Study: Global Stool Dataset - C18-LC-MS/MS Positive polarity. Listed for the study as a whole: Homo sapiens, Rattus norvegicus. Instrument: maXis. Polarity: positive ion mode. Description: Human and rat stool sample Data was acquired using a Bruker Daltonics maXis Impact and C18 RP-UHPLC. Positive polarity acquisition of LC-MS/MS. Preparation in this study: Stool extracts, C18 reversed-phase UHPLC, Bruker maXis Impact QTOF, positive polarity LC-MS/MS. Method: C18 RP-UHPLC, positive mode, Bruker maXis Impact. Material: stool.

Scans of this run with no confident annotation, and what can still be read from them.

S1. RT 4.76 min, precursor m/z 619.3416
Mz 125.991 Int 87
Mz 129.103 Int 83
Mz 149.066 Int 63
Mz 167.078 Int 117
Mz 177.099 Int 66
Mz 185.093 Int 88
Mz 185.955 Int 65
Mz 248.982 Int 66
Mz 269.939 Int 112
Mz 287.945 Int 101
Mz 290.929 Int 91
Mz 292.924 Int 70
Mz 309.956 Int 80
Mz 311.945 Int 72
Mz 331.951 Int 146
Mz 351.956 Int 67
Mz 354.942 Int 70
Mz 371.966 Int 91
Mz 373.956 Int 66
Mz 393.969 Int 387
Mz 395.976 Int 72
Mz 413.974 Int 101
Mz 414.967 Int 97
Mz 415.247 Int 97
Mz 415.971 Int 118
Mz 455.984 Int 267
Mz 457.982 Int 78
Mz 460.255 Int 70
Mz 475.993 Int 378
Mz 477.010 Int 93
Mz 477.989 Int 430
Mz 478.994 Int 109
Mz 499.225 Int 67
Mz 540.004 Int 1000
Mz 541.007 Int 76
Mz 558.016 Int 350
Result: Best ion formula, uncertain: C30H47N6O8+. A better scan would help confirm this. Much of the strong signal is not assigned to this ion.

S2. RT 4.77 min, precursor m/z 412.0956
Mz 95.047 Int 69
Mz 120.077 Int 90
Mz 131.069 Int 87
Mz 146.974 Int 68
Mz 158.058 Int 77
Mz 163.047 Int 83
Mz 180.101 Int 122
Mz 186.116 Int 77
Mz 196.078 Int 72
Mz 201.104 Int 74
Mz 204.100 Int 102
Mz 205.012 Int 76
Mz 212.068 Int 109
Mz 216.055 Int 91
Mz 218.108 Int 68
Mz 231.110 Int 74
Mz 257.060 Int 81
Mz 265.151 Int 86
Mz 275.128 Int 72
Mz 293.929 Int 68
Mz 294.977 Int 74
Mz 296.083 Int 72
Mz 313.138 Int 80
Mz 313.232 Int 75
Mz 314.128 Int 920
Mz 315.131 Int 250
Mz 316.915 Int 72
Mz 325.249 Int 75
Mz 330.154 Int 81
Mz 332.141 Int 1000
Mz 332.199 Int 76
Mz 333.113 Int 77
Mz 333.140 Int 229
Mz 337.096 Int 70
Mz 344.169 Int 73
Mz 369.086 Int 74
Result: Main product ions: 314.128 C17H17FN3O2+, 204.100 C12H14NO2+, 131.069 C6H11O3+. Best ion formula, uncertain: C17H19FN3O6S+.

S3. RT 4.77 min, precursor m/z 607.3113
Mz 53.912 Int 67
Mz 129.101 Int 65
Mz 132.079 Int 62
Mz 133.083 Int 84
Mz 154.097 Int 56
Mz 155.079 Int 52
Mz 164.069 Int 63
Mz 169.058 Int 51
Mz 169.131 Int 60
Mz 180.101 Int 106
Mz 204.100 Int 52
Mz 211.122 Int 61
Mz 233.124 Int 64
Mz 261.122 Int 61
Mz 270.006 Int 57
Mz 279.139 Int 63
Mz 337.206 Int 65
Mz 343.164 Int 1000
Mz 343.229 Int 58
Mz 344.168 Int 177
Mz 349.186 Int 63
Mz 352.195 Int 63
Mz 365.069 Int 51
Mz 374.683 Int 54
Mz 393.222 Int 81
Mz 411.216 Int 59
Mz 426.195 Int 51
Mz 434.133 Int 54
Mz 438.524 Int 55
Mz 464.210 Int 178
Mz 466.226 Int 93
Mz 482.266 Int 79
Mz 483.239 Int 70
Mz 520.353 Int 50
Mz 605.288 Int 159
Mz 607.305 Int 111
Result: Best ion formula, uncertain: C33H43N4O7+. A better scan would help confirm this. Confidence 0.80.

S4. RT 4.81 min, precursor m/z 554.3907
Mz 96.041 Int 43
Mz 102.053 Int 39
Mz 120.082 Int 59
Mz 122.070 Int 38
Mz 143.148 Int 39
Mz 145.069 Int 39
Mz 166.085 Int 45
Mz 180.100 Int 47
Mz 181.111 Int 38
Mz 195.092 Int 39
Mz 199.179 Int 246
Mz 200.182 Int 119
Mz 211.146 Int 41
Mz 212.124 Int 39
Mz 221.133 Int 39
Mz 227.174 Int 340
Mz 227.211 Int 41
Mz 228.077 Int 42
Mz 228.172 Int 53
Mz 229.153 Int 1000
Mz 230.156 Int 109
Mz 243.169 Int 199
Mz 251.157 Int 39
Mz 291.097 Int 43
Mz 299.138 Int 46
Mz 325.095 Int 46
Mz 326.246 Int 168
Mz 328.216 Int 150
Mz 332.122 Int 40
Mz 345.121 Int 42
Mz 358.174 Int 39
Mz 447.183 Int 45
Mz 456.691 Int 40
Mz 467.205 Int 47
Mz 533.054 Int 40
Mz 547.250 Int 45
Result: Best ion formula, uncertain: C28H52N5O6+. Confidence 0.59.

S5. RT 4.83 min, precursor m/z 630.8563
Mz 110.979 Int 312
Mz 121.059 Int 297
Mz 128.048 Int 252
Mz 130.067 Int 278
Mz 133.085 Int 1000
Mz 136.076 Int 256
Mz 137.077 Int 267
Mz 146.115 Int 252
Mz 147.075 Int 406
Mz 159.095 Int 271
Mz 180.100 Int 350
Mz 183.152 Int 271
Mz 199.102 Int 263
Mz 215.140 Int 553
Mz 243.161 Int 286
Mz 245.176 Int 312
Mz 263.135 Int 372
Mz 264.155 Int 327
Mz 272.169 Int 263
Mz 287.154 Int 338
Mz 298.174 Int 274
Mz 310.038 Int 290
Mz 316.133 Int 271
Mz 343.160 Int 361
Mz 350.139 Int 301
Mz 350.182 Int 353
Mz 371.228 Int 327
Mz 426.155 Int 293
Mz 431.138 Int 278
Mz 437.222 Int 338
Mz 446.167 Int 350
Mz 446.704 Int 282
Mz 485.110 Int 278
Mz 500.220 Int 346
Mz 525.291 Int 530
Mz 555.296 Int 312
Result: Fragments with one fitting formula: 147.075 C5H11N2O3+, 136.076 C8H10NO+, 128.048 C9H6N+.

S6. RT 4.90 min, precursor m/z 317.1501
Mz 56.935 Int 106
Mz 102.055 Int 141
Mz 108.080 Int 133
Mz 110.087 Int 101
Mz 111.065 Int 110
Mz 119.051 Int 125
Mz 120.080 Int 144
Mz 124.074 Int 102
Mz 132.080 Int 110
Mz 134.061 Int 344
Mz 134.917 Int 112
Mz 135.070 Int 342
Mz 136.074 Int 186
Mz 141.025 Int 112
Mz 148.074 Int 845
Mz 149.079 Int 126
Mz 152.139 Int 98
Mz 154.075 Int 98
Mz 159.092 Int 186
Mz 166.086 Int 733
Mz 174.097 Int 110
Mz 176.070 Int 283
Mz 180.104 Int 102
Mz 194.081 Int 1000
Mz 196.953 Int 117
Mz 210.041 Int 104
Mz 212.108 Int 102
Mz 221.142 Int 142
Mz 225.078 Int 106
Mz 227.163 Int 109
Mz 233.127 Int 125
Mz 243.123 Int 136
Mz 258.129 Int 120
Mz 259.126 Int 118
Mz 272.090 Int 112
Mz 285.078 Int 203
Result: The ion is C17H21N2O4+. A better scan would help confirm this.

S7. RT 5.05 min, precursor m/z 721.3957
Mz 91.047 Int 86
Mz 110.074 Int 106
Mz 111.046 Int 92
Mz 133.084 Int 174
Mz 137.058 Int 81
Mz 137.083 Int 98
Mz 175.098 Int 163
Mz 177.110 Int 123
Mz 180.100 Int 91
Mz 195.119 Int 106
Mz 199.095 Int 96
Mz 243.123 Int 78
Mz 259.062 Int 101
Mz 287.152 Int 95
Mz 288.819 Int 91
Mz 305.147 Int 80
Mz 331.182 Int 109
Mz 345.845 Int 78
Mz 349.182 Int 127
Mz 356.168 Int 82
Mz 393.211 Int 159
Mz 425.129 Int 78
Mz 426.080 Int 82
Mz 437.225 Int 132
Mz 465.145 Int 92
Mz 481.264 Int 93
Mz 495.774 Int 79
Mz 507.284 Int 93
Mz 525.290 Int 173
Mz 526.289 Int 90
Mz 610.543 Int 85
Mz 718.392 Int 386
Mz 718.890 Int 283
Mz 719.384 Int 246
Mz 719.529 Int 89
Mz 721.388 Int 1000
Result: Best ion formula, uncertain: C43H53N4O6+. A better scan would help confirm this. Confidence 0.71.

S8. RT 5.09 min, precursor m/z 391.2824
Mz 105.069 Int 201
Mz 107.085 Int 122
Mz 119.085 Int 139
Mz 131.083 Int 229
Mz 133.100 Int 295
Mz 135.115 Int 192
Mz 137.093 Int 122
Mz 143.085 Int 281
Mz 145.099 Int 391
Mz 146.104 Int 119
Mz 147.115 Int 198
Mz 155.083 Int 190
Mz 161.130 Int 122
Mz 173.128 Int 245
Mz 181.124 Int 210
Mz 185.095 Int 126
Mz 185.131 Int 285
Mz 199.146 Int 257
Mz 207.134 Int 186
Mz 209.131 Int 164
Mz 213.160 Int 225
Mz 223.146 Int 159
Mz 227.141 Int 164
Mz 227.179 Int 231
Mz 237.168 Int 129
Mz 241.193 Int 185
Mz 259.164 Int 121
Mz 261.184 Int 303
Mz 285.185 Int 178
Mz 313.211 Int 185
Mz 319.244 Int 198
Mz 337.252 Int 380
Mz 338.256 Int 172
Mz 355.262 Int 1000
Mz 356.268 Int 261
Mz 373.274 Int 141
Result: Fragment formulas: 355.262 C24H35O2+, 337.252 C24H33O+, 261.184 C17H25O2+, 185.131 C14H17+, 143.085 C11H11+, 133.100 C10H13+. The ion is C24H39O4+.

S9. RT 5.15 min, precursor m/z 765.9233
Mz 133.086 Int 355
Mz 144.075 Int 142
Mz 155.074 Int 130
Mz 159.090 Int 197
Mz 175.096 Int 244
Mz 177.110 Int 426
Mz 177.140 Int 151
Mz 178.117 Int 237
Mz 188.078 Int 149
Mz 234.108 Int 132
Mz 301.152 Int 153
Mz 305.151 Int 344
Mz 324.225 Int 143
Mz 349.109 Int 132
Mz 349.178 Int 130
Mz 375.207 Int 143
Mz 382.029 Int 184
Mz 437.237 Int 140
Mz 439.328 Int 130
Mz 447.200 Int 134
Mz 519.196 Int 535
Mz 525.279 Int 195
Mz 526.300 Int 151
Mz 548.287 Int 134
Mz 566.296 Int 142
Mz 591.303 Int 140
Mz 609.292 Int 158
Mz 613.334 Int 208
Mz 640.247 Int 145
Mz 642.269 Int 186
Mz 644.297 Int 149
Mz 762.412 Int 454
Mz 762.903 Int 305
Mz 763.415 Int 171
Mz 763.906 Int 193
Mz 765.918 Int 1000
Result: Fragments with one fitting formula: 159.090 C10H11N2+, 133.086 C6H13O3+.

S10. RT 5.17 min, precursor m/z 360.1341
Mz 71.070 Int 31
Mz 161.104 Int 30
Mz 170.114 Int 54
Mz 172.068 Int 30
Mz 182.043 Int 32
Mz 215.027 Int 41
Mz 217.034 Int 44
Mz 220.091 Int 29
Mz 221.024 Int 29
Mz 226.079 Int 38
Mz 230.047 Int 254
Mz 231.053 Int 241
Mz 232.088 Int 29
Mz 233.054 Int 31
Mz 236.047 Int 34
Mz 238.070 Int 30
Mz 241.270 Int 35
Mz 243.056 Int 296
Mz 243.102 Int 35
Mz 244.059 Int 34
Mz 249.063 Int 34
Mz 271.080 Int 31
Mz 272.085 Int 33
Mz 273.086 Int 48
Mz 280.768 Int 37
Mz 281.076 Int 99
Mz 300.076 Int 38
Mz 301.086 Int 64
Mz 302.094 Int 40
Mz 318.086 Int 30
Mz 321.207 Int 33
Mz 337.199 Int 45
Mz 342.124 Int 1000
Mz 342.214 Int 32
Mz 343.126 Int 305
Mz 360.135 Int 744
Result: [M+H]+ of C18H18FN3O4; a weak lead is O=CN1CCN(c2cc3c(cc2F)c(=O)c(C(=O)O)cn3C2CC2)CC1 or something close to it. Confidence 0.52.
Chance of each structure for C18H18FN3O4 [M+H]+: O=CN1CCN(c2cc3c(cc2F)c(=O)c(C(=O)O)cn3C2CC2)CC1 (0.27); CN1CCN(c2cc3c(cc2F)c(=O)c(C(=O)O)cn3C2CC2)CC1=O (0.24); O=C1CCN(c2cc3c(cc2F)c(=O)c(C(=O)O)cn3C2CC2)CCN1 (0.09); not listed (0.40)

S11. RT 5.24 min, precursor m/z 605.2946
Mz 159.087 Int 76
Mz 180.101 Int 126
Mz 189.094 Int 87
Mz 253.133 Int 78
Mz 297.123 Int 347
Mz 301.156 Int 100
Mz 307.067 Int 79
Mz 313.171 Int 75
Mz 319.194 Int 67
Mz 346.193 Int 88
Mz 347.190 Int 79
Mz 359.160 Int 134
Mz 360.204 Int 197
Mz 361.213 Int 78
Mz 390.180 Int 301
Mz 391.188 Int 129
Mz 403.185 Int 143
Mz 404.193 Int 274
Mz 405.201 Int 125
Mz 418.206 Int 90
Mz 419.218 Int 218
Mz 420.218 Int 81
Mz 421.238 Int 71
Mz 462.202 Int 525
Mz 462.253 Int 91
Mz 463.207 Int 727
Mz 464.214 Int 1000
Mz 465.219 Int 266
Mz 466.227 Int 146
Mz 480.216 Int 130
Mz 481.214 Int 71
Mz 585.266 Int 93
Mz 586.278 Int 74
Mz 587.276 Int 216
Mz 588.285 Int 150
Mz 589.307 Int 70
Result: Main product ions: 464.214 C26H30N3O5+, 463.207 C28H31O6+. Ion C33H41N4O7+, likely [M+H]+ of C33H40N4O7; structure open. Confidence 0.83.

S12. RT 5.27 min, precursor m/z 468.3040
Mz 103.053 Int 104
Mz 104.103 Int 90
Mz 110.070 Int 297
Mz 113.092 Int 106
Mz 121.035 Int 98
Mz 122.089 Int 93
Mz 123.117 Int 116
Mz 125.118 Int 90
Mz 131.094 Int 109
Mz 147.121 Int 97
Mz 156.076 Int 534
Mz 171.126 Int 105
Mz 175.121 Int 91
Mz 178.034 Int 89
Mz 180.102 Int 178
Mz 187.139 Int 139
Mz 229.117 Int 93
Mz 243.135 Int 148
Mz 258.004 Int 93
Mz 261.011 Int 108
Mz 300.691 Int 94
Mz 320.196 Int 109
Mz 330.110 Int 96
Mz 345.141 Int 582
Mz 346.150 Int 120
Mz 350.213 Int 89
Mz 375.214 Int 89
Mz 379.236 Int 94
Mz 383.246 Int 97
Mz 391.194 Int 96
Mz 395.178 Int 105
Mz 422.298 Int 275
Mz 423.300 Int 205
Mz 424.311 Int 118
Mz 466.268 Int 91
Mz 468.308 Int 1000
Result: Losses from the precursor: CO2 to 424.311, CH2O2 to 422.298. Fragments with one fitting formula: 123.117 C9H15+, 110.070 C5H8N3+, 103.053 C8H7+.

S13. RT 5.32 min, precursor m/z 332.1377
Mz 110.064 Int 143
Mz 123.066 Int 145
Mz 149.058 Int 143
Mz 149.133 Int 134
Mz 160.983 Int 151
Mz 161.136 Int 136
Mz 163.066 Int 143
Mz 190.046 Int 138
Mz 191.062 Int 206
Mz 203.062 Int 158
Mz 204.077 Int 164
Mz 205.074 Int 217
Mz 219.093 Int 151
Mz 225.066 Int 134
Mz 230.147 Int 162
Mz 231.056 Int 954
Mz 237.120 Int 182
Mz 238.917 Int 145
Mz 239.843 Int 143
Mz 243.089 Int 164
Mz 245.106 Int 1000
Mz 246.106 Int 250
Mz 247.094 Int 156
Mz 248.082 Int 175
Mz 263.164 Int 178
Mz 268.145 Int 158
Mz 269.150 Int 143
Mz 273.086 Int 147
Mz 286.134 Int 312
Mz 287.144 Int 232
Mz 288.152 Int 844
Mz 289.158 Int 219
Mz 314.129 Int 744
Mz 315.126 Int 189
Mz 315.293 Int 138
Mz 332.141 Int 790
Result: Ion C17H19FN3O3+, likely [M+H]+ of C17H18FN3O3; structure open. A better scan would help confirm this. Confidence 0.93.

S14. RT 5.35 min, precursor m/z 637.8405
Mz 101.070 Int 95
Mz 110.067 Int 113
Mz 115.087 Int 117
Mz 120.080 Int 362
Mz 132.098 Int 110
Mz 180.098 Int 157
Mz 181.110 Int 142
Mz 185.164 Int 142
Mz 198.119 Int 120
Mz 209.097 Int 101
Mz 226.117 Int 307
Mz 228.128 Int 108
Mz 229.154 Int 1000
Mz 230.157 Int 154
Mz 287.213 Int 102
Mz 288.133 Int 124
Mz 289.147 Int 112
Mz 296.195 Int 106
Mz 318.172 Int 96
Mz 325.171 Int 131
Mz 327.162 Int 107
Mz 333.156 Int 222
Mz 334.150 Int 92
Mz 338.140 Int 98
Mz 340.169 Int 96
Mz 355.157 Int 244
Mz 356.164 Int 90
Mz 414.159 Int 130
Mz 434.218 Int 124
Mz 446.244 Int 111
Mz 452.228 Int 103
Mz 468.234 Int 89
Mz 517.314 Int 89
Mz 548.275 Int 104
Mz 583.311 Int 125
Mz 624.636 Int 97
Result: Fragments with one fitting formula: 120.080 C8H10N+, 115.087 C5H11N2O+, 101.070 C4H9N2O+.

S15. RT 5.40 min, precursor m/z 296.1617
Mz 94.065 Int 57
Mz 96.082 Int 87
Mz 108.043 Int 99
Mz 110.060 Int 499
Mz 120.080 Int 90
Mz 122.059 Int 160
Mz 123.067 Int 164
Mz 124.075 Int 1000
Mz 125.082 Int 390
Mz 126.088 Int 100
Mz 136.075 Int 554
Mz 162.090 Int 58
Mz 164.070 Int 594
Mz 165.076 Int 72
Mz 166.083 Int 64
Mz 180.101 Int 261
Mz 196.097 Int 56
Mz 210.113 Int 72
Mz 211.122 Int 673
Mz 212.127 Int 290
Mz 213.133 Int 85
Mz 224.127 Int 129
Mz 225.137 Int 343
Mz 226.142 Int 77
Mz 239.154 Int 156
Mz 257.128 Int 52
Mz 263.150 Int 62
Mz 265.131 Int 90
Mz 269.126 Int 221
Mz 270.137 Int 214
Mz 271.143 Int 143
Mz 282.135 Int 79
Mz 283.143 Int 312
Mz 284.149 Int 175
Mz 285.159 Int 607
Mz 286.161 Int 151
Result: Fragments with one fitting formula: 136.075 C8H10NO+, 120.080 C8H10N+, 110.060 C6H8NO+.
